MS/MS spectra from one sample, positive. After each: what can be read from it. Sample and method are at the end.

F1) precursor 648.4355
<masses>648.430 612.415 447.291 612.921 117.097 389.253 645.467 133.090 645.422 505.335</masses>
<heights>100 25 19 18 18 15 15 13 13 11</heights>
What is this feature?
Best ion formula, uncertain: C33H62NO11+. This spectrum alone may not be enough to confirm it. Retention 8.6 min.

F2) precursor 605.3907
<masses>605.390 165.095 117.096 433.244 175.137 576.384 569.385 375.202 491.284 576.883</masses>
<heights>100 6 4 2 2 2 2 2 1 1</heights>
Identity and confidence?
No formula scored well. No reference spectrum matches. Retention 7.8 min.

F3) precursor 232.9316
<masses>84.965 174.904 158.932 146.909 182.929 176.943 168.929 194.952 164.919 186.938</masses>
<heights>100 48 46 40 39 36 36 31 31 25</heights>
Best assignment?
Reads as inorganic or metal-containing ion. Retention 12.4 min.

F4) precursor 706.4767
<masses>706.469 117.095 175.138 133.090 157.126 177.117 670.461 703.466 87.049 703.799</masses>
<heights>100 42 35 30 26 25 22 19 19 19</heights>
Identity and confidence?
Precursor loses 2 H2O to 670.461. No formula scored well. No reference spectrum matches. Retention 9.0 min.

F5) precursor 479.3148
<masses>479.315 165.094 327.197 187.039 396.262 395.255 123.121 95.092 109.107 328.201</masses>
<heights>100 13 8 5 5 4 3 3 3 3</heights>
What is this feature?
Ion C29H44NaO4+, likely [M+Na]+ of C29H44O4; structure open. Retention 7.6 min.

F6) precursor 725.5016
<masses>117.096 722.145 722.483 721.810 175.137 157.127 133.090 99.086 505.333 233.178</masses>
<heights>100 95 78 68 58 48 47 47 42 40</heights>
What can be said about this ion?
No formula scored well. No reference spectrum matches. Retention 9.9 min.

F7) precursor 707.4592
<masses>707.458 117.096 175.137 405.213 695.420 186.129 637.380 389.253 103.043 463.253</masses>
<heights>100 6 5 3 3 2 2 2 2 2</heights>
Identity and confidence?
Best ion formula, uncertain: C34H68NaO13+. This scan alone may not settle the call. Retention 8.1 min.

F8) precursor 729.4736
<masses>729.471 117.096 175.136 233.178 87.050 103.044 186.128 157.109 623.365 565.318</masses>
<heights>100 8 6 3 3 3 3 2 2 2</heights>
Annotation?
No formula scored well. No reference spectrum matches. Retention 8.1 min.

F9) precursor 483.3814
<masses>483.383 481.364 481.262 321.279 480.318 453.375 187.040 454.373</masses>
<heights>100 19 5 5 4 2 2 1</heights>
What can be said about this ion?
Best ion formula, uncertain: C30H52NaO3+. This scan alone may not settle the call. Retention 8.2 min.

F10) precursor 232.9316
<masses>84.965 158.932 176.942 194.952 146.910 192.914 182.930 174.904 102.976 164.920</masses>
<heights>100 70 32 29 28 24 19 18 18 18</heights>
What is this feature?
Reads as inorganic or metal-containing ion. Retention 12.5 min.

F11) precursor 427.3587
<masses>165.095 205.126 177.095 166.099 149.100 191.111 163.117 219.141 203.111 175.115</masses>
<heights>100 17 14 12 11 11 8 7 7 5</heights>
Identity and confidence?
Ion formula C29H47O2+; adduct and structure open. This scan alone may not settle the call. Much of the strong signal is not assigned to this ion. Retention 8.3 min.

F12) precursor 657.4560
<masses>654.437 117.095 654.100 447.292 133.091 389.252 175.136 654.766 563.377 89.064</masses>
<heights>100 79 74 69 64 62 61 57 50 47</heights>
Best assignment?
Best ion formula, uncertain: C34H66NaO10+. This spectrum alone may not be enough to confirm it. Much of the strong signal is not assigned to this ion. Retention 9.5 min.

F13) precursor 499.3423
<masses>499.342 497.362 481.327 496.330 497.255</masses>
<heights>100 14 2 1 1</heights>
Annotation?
Best ion formula, uncertain: C29H48NaO5+. This scan alone may not settle the call. Retention 8.1 min.

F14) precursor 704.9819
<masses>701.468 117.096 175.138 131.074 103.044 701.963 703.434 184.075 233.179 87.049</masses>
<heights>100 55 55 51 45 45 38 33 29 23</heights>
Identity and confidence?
No formula scored well. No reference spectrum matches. Retention 8.2 min.

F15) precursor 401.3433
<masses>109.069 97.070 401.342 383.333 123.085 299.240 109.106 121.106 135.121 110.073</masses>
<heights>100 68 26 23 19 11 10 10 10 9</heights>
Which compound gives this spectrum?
Ion C27H45O2+, likely [M+H]+ of C27H44O2; structure open. Much of the strong signal is not assigned to this ion. Retention 8.2 min.

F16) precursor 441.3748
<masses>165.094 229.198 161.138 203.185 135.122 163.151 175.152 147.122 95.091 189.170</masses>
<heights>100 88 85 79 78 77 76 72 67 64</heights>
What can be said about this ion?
Best ion formula, uncertain: C30H49O2+. Much of the strong signal is not assigned to this ion. Retention 7.6 min.

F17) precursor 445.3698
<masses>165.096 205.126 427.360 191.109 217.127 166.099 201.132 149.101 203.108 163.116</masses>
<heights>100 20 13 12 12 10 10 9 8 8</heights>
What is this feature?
Ion formula C29H49O3+; adduct and structure open. This scan alone may not settle the call. Much of the strong signal is not assigned to this ion. Retention 8.3 min.

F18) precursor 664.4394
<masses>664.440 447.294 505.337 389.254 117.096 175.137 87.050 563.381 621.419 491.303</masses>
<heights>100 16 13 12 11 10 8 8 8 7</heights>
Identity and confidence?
Best ion formula, uncertain: C30H66NO12S+. This spectrum alone may not be enough to confirm it. Retention 9.2 min.

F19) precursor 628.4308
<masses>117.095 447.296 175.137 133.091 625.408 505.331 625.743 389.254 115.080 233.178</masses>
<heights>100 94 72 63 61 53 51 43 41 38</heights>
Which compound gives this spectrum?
Reads as siloxane background ion. This scan alone may not settle the call. Retention 9.0 min.

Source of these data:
Organism or sample type: Mus musculus
MS platform: impact
Study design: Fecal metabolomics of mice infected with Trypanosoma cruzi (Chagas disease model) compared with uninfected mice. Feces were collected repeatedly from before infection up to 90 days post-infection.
Method: LC-MS C18 positive ESI, maXis Impact
Latitude and longitude as deposited: 32.84 N, 117.26 W
Time: day 3 post-infection
Infection phase: post
Treatment: uninfected control
Extract: 50% methanol
Health: healthy
Material: feces
MassIVE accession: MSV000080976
